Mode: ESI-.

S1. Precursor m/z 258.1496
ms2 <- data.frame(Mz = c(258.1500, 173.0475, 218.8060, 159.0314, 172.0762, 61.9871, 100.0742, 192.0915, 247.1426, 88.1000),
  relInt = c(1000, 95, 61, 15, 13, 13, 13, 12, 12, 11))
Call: Ion formula probably C16H20NO2-. Confidence 0.72. RT 136 s. Energy setting: 35.
Peak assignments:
258.1500 = C16H20NO2- (precursor)
172.0762 = C11H10NO-

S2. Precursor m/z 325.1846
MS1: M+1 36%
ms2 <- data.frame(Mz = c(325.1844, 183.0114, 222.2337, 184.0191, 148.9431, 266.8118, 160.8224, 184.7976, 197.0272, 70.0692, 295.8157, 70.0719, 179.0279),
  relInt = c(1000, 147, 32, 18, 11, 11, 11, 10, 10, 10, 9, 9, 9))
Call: [M-H]- of C18H30O3S; a weak lead is Dodecylbenzenesulfonic acid, CCCCCCCCCCCCc1ccc(S(=O)(=O)O)cc1 or something close to it. Likely class: Benzene and substituted derivatives. Confidence 0.55. RT 138 s. Energy setting: 35.
Candidates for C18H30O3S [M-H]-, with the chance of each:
Dodecylbenzenesulfonic acid, CCCCCCCCCCCCc1ccc(S(=O)(=O)O)cc1 33%
4-dodecan-3-ylbenzenesulfonic acid, CCCCCCCCCC(CC)c1ccc(S(=O)(=O)O)cc1 9%
none of these 58%
Peak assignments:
325.1844 = C18H29O3S- (precursor)
197.0272 = C9H9O3S-
183.0114 = C8H7O3S-

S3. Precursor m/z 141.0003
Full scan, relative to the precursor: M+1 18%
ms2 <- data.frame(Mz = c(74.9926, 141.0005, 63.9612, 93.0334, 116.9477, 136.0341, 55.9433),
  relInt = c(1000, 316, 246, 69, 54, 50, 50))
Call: Ion formula probably C6H5O2S-. This scan alone may not settle the call. Much of the strong signal is not assigned to this ion. RT 142 s. Energy setting: 35.

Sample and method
Mass spectrometer: Q Exactive
Sample: material: standard mix of compounds in water; run type: standard; method: HILIC negative mode DDA; chromatography: HILIC; SeQuant ZIC- pHILIC (150 x 2.1mm,5um); sample source: Standards
Data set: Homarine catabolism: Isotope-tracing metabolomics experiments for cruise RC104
